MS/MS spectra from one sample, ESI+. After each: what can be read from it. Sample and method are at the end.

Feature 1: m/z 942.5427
71.0499[7%] <C4H7O+>
85.0291[20%] <C4H5O2+>
97.0298[5%]
129.0547[18%] <C6H9O3+>
141.0181[4%] <C6H5O4+>
145.0496[5%] <C6H9O4+>
147.0653[11%] <C6H11O4+>
147.1154[4%]
177.1640[16%] <C13H21+>
191.1798[4%] <C14H23+>
195.1742[6%] <C13H23O+>
201.1632[4%]
245.1894[4%] <C17H25O+>
255.2099[7%]
271.2048[9%]
273.2998[3%]
281.2281[4%]
295.2423[4%] <C22H31+>
305.0881[6%]
325.3047[4%]
351.3064[5%]
405.3504[16%]
423.3618[100%] <C30H47O+>
628.0625[4%]
913.5403[4%]
Assignment: [M+NH4]+ of C48H76O17; a weak lead is CC1OC(OC2C(OC3C(OC4CCC5(C)C(CCC6(C)C5CC=C5C7CC(C)(C)CC(=O)C7(C)CCC56C)C4(C)C)OC(C(=O)O)C(O)C3O)OC(CO)C(O)C2O)C(O)C(O)C1O or something close to it. Class: Organooxygen compounds. Elutes at 6.9 min.
Candidates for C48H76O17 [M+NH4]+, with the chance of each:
- CC1OC(OC2C(OC3C(OC4CCC5(C)C(CCC6(C)C5CC=C5C7CC(C)(C)CC(=O)C7(C)CCC56C)C4(C)C)OC(C(=O)O)C(O)C3O)OC(CO)C(O)C2O)C(O)C(O)C1O 0.35
- not listed 0.65

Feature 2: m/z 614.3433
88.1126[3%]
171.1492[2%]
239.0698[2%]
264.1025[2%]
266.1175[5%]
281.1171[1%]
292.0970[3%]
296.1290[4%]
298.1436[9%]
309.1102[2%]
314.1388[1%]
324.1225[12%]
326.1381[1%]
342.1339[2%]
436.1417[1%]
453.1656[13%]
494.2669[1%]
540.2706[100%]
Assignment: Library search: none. Candidate ion formulas, none certain: C33H48N3O8+ (89% of fragment height). Elutes at 6.9 min.

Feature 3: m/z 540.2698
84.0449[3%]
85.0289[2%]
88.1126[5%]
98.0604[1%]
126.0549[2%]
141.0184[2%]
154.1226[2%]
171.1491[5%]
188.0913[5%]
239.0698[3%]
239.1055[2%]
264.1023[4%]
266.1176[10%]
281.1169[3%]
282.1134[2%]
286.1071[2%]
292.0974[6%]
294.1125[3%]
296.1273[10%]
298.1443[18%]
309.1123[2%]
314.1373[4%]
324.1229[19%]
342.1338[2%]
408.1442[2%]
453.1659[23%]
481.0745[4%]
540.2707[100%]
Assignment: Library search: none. Formula: undetermined. By mass alone: 171.1491 C9H19N2O+, 154.1226 C9H16NO+, 141.0184 C6H5O4+, 126.0549 C6H8NO2+, 98.0604 C5H8NO+, 88.1126 C5H14N+, 85.0289 C4H5O2+, 84.0449 C4H6NO+. Elutes at 6.9 min.

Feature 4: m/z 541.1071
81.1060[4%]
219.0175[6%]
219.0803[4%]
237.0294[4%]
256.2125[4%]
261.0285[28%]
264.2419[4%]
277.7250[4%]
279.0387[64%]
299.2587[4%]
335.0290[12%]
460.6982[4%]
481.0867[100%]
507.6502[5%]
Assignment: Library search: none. Formula: undetermined. Neutral losses: C2H4O2 to 481.0867. Elutes at 7.0 min.

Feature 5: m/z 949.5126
80.1028[3%]
98.9954[4%]
104.0309[3%]
170.9521[4%]
331.0995[16%] <C12H20NaO9+>
341.3531[4%]
391.1209[6%] <C14H24NaO11+>
394.2213[4%]
415.1216[16%] <C16H24NaO11+>
445.1324[18%] <C17H26NaO12+>
463.1413[9%] <C17H28NaO13+>
507.1320[73%] <C18H28NaO15+>
525.1422[18%] <C18H30NaO16+>
747.7292[10%]
749.3187[5%]
771.7303[6%]
949.5127[100%] <precursor>
Assignment: [M+Na]+ of C48H78O17; a weak lead is CC1OC(OC2C(OC3C(OC4CCC5(C)C(CCC6(C)C5CC=C5C7CC(C)(C)CC(O)C7(C)CCC56C)C4(C)C)OC(C(=O)O)C(O)C3O)OC(CO)C(O)C2O)C(O)C(O)C1O or something close to it. Class: Organooxygen compounds. Elutes at 7.0 min.
Candidates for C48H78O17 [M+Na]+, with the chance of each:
- CC1OC(OC2C(OC3C(OC4CCC5(C)C(CCC6(C)C5CC=C5C7CC(C)(C)CC(O)C7(C)CCC56C)C4(C)C)OC(C(=O)O)C(O)C3O)OC(CO)C(O)C2O)C(O)C(O)C1O 0.55
- not listed 0.45

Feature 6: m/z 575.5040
55.0551[11%] <C4H7+>
57.0706[15%] <C4H9+>
67.0549[16%] <C5H7+>
69.0706[13%] <C5H9+>
71.0861[19%] <C5H11+>
75.0715[3%]
79.0548[4%] <C6H7+>
81.0705[35%] <C6H9+>
83.0861[26%] <C6H11+>
85.0657[4%] <C5H9O+>
85.1018[9%] <C6H13+>
93.0706[4%] <C7H9+>
95.0860[38%] <C7H11+>
97.1014[16%] <C7H13+>
107.0857[7%] <C8H11+>
109.1020[24%] <C8H13+>
111.1172[8%] <C8H15+>
121.1016[9%] <C9H13+>
123.1173[11%] <C9H15+>
135.1171[8%] <C10H15+>
137.1328[9%] <C10H17+>
239.2366[5%] <C16H31O+>
245.2267[6%] <C18H29+>
337.0250[4%]
337.0653[10%]
337.1012[6%]
575.5038[100%] <precursor>
Assignment: C37H67O4+; most likely C37H68O5 as [M+H-H2O]+. No structure assigned. Elutes at 7.0 min.

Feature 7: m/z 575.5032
55.0551[4%] <C4H7+>
57.0706[21%] <C4H9+>
67.0549[20%] <C5H7+>
69.0705[14%] <C5H9+>
71.0862[14%] <C5H11+>
79.0550[3%] <C6H7+>
81.0704[29%] <C6H9+>
83.0862[25%] <C6H11+>
85.1018[15%] <C6H13+>
93.0704[4%] <C7H9+>
95.0860[35%] <C7H11+>
97.1016[18%] <C7H13+>
107.0859[6%] <C8H11+>
109.1014[22%] <C8H13+>
111.1167[5%] <C8H15+>
121.1011[9%] <C9H13+>
123.1170[9%] <C9H15+>
135.1166[5%] <C10H15+>
137.1323[7%] <C10H17+>
151.1482[5%] <C11H19+>
239.2365[9%] <C16H31O+>
263.2358[6%]
313.2739[4%] <C19H37O3+>
337.0112[4%]
337.0454[4%]
397.4402[3%] <C27H57O+ (loss of C10H10O3)>
549.1414[5%]
575.5032[100%] <precursor>
Assignment: C37H67O4+; most likely C37H68O5 as [M+H-H2O]+. No structure assigned. Elutes at 7.2 min.

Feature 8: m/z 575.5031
55.0550[8%] <C4H7+>
57.0708[18%] <C4H9+>
67.0549[18%] <C5H7+>
69.0706[11%] <C5H9+>
71.0862[15%] <C5H11+>
79.0549[3%] <C6H7+>
81.0705[27%] <C6H9+>
83.0862[20%] <C6H11+>
85.1017[11%] <C6H13+>
93.0705[5%] <C7H9+>
95.0860[34%] <C7H11+>
97.1018[11%] <C7H13+>
107.0862[5%] <C8H11+>
109.1014[19%] <C8H13+>
111.1172[5%] <C8H15+>
121.1015[8%] <C9H13+>
123.1169[12%] <C9H15+>
133.1011[5%] <C10H13+>
135.1173[5%] <C10H15+>
137.1326[6%] <C10H17+>
147.1169[4%] <C11H15+>
161.1324[4%] <C12H17+>
222.2541[3%]
239.2371[8%] <C16H31O+>
263.2371[6%] <C18H31O+>
284.1285[4%]
313.2730[3%]
575.5032[100%] <precursor>
Assignment: C37H67O4+; most likely C37H68O5 as [M+H-H2O]+. No structure assigned. Elutes at 7.2 min.

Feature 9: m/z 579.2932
57.0707[4%] <C4H9+>
67.0553[4%] <C5H7+>
69.0706[6%] <C5H9+>
81.0705[14%] <C6H9+>
83.0862[4%] <C6H11+>
93.0702[4%] <C7H9+>
95.0860[17%] <C7H11+>
98.9846[15%] <H4O4P+>
107.0861[6%] <C8H11+>
109.1015[12%] <C8H13+>
121.1012[8%] <C9H13+>
123.1170[10%] <C9H15+>
135.1170[6%] <C10H15+>
137.1328[5%] <C10H17+>
149.1326[7%] <C11H17+>
151.1483[6%] <C11H19+>
155.0103[100%] <C3H8O5P+>
243.0270[6%] <C6H12O8P+>
243.2106[5%] <C18H27+>
245.2262[19%] <C18H29+>
261.2236[4%]
263.2370[37%] <C18H31O+>
317.0637[14%] <C9H18O10P+>
337.0452[5%]
337.0805[6%]
337.1129[5%]
337.2732[74%] <C21H37O3+>
425.2935[5%]
Assignment: Best ion formula, uncertain: C27H48O11P+. Class: Glycerophospholipids. Elutes at 7.2 min.

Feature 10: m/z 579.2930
57.0706[4%] <C4H9+>
67.0548[6%] <C5H7+>
69.0706[5%] <C5H9+>
71.0862[3%]
81.0703[16%] <C6H9+>
83.0862[5%] <C6H11+>
85.1015[3%]
93.0701[4%]
95.0860[19%] <C7H11+>
98.9846[13%] <H4O4P+>
109.0287[5%] <C6H5O2+>
109.1016[11%] <C8H13+>
121.1006[6%] <C9H13+>
123.1172[8%] <C9H15+>
133.1014[4%] <C10H13+>
135.1173[7%] <C10H15+>
137.1323[7%] <C10H17+>
149.1326[6%] <C11H17+>
151.1483[3%]
155.0103[100%] <C3H8O5P+>
161.1319[3%]
163.1477[6%] <C12H19+>
240.2279[3%]
245.2261[17%] <C18H29+>
263.2367[28%] <C18H31O+>
317.0642[14%] <C9H18O10P+>
337.2736[82%] <C21H37O3+>
425.2880[5%]
Assignment: Best ion formula, uncertain: C27H48O11P+. Class: Glycerophospholipids. Elutes at 7.2 min.

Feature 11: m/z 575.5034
55.0550[6%] <C4H7+>
57.0707[20%] <C4H9+>
67.0550[20%] <C5H7+>
69.0706[17%] <C5H9+>
71.0862[18%] <C5H11+>
81.0705[35%] <C6H9+>
83.0861[22%] <C6H11+>
85.1017[11%] <C6H13+>
93.0703[8%] <C7H9+>
95.0860[35%] <C7H11+>
97.1016[17%] <C7H13+>
107.0856[5%] <C8H11+>
109.1016[26%] <C8H13+>
111.1170[6%] <C8H15+>
119.0855[3%] <C9H11+>
121.1013[7%] <C9H13+>
123.1169[13%] <C9H15+>
133.1010[3%] <C10H13+>
135.1169[7%] <C10H15+>
137.1328[5%] <C10H17+>
147.1168[4%] <C11H15+>
149.1325[4%] <C11H17+>
161.1315[3%]
175.1479[2%] <C13H19+>
239.2373[8%] <C16H31O+>
263.2369[7%] <C18H31O+>
526.9651[2%]
575.5031[100%] <precursor>
Assignment: C37H67O4+; most likely C37H68O5 as [M+H-H2O]+. No structure assigned. Elutes at 7.2 min.

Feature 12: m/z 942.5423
71.0499[17%] <C4H7O+>
83.0497[13%] <C5H7O+>
85.0290[56%] <C4H5O2+>
95.0859[5%] <C7H11+>
97.0287[6%] <C5H5O2+>
111.0443[18%] <C6H7O2+>
127.0391[9%] <C6H7O3+>
129.0548[52%] <C6H9O3+>
137.1329[15%] <C10H17+>
141.0183[22%] <C6H5O4+>
145.0493[12%] <C6H9O4+>
147.0652[24%] <C6H11O4+>
149.1323[6%] <C11H17+>
159.0286[11%] <C6H7O5+>
163.0603[29%] <C6H11O5+>
177.1636[13%] <C13H21+>
191.1795[7%] <C14H23+>
215.1791[7%] <C16H23+>
219.1743[6%] <C15H23O+>
245.1902[11%] <C17H25O+>
255.0862[7%] <C12H15O6+>
273.0974[5%] <C12H17O7+>
273.2216[9%] <C19H29O+>
305.0864[12%] <C12H17O9+>
309.1176[7%] <C12H21O9+>
323.0961[5%]
405.3510[12%] <C30H45+>
423.3621[100%] <C30H47O+>
Assignment: [M+NH4]+ of C48H76O17; a weak lead is CC1OC(OC2C(OC3C(OC4CCC5(C)C(CCC6(C)C5CC=C5C7CC(C)(C)CC(=O)C7(C)CCC56C)C4(C)C)OC(C(=O)O)C(O)C3O)OC(CO)C(O)C2O)C(O)C(O)C1O or something close to it. Class: Organooxygen compounds. Elutes at 7.2 min.
Candidates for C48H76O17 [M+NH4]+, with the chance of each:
- CC1OC(OC2C(OC3C(OC4CCC5(C)C(CCC6(C)C5CC=C5C7CC(C)(C)CC(=O)C7(C)CCC56C)C4(C)C)OC(C(=O)O)C(O)C3O)OC(CO)C(O)C2O)C(O)C(O)C1O 0.35
- not listed 0.65

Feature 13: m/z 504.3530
60.0452[32%]
69.0342[2%]
81.0705[1%]
85.0289[11%] <C4H5O2+>
88.0762[48%]
90.0551[1%]
95.0860[2%]
97.0288[4%]
121.1017[1%]
127.0393[4%] <C6H7O3+>
145.0494[4%]
153.0772[1%]
222.0974[5%] <C8H16NO6+>
250.1283[6%] <C10H20NO6+>
262.2541[1%]
268.2635[1%]
280.2635[19%] <C18H34NO+>
298.2741[29%] <C18H36NO2+>
306.2830[1%]
324.2876[5%]
340.2885[1%]
342.3001[100%] <C20H40NO3+ (loss of C6H10O5)>
384.3098[1%]
424.3065[2%]
442.3158[1%]
460.3250[6%]
486.3430[2%]
504.3536[38%] <precursor>
Assignment: Best ion formula, uncertain: C26H50NO8+. The call may need more than this one scan. Elutes at 7.2 min.

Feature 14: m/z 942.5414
71.0498[18%] <C4H7O+>
83.0497[9%] <C5H7O+>
85.0289[63%] <C4H5O2+>
91.0396[5%] <C3H7O3+>
95.0861[6%] <C7H11+>
97.0288[5%] <C5H5O2+>
111.0443[18%] <C6H7O2+>
127.0391[10%] <C6H7O3+>
129.0547[51%] <C6H9O3+>
137.1325[11%] <C10H17+>
141.0183[25%] <C6H5O4+>
145.0495[12%] <C6H9O4+>
147.0651[30%] <C6H11O4+>
149.1326[6%] <C11H17+>
159.0288[12%] <C6H7O5+>
163.0600[27%] <C6H11O5+>
177.1637[13%] <C13H21+>
191.1794[9%] <C14H23+>
215.1796[7%] <C16H23+>
219.1750[8%] <C15H23O+>
245.1903[11%] <C17H25O+>
255.0859[7%] <C12H15O6+>
273.2213[7%] <C19H29O+>
287.0753[7%]
305.0867[12%] <C12H17O9+>
309.1174[8%] <C12H21O9+>
405.3514[13%] <C30H45+>
423.3619[100%] <C30H47O+>
Assignment: [M+NH4]+ of C48H76O17; a weak lead is CC1OC(OC2C(OC3C(OC4CCC5(C)C(CCC6(C)C5CC=C5C7CC(C)(C)CC(=O)C7(C)CCC56C)C4(C)C)OC(C(=O)O)C(O)C3O)OC(CO)C(O)C2O)C(O)C(O)C1O or something close to it. Class: Organooxygen compounds. Elutes at 7.3 min.
Candidates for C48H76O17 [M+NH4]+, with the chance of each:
- CC1OC(OC2C(OC3C(OC4CCC5(C)C(CCC6(C)C5CC=C5C7CC(C)(C)CC(=O)C7(C)CCC56C)C4(C)C)OC(C(=O)O)C(O)C3O)OC(CO)C(O)C2O)C(O)C(O)C1O 0.35
- not listed 0.65

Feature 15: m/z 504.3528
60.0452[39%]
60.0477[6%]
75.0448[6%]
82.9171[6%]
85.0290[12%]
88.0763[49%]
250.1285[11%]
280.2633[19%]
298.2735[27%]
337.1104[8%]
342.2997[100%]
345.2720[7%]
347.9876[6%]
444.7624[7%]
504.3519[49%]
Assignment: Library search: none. Formula: undetermined. Neutral losses: C6H10O5 to 342.2997. By mass alone: 85.0290 C4H5O2+. Elutes at 7.3 min.

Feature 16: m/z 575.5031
55.0550[8%] <C4H7+>
57.0707[24%] <C4H9+>
67.0549[18%] <C5H7+>
69.0705[20%] <C5H9+>
71.0862[22%] <C5H11+>
79.0548[4%] <C6H7+>
81.0704[31%] <C6H9+>
83.0861[25%] <C6H11+>
85.1016[14%] <C6H13+>
93.0702[6%] <C7H9+>
95.0860[41%] <C7H11+>
97.1015[18%] <C7H13+>
107.0859[6%] <C8H11+>
109.1014[24%] <C8H13+>
111.1172[6%] <C8H15+>
121.1011[7%] <C9H13+>
123.1170[13%] <C9H15+>
133.1012[5%] <C10H13+>
135.1170[6%] <C10H15+>
137.1324[8%] <C10H17+>
149.1324[4%] <C11H17+>
151.1480[4%] <C11H19+>
161.1326[4%] <C12H17+>
163.1479[5%] <C12H19+>
239.2359[8%]
263.2367[9%] <C18H31O+>
265.2523[3%] <C18H33O+>
575.5031[100%] <precursor>
Assignment: C37H67O4+; most likely C37H68O5 as [M+H-H2O]+. No structure assigned. Elutes at 7.3 min.

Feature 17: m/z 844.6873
60.0452[28%] <C2H6NO+>
66.0732[3%]
80.0828[3%]
81.0708[3%]
95.0861[4%] <C7H11+>
107.9177[3%]
121.1018[3%]
184.0733[4%]
245.2249[5%]
262.2525[33%] <C18H32N+>
263.2372[7%] <C18H31O+>
280.2635[25%] <C18H34NO+>
298.2737[14%] <C18H36NO2+>
316.2829[7%]
384.3841[6%] <C24H50NO2+>
444.4988[4%]
446.1492[4%]
489.5862[3%]
597.8004[4%]
628.6042[5%]
646.6096[22%]
646.7091[4%]
664.6237[100%] <C42H82NO4+ (loss of C6H12O6)>
682.6279[21%] <C46H82O3+•>
733.0837[4%]
Assignment: Tentatively the lipid HexCer 42:1;O4 (C48H93NO10, [M+H]+). Elutes at 7.3 min.

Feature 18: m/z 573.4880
81.0704[13%] <C6H9+>
83.0859[6%] <C6H11+>
85.1017[5%] <C6H13+>
91.0548[3%] <C7H7+>
93.0702[3%] <C7H9+>
95.0859[16%] <C7H11+>
97.1014[4%] <C7H13+>
107.0855[4%] <C8H11+>
109.1013[9%] <C8H13+>
119.0856[3%] <C9H11+>
121.1012[7%] <C9H13+>
123.1169[6%] <C9H15+>
133.1013[4%] <C10H13+>
135.1167[6%] <C10H15+>
147.1170[3%] <C11H15+>
149.1326[4%] <C11H17+>
161.1327[3%] <C12H17+>
163.1477[2%] <C12H19+>
239.2370[4%] <C16H31O+>
243.2099[3%]
261.2212[6%] <C18H29O+>
313.2728[18%]
317.2470[5%] <C21H33O2+>
477.0798[3%]
519.0939[4%]
537.1006[4%]
555.1134[7%]
573.4876[100%] <precursor>
Assignment: Best ion formula, uncertain: C37H65O4+. Elutes at 7.3 min.

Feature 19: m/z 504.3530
60.0452[34%]
85.0289[13%] <C4H5O2+>
88.0762[47%]
95.0860[2%]
97.0289[5%] <C5H5O2+>
102.9350[2%]
109.0289[2%]
127.0395[3%]
145.0489[4%] <C6H9O4+>
151.0628[2%]
222.0967[6%] <C8H16NO6+>
250.1277[7%]
262.2531[3%]
280.2633[20%] <C18H34NO+>
298.2740[32%] <C18H36NO2+>
319.9094[2%]
324.2886[4%]
342.3001[100%] <C20H40NO3+ (loss of C6H10O5)>
384.3073[3%]
430.2222[15%]
442.3150[2%]
460.3265[5%] <C24H46NO7+ (loss of C2H4O)>
504.3536[40%] <precursor>
Assignment: Best ion formula, uncertain: C26H50NO8+. The call may need more than this one scan. Elutes at 7.3 min.

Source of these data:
Organism or sample type: Erythrina herbacea
Mass spectrometer: Orbitrap Fusion
Sample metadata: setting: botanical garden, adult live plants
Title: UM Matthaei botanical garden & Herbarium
Keywords: Plant peptides
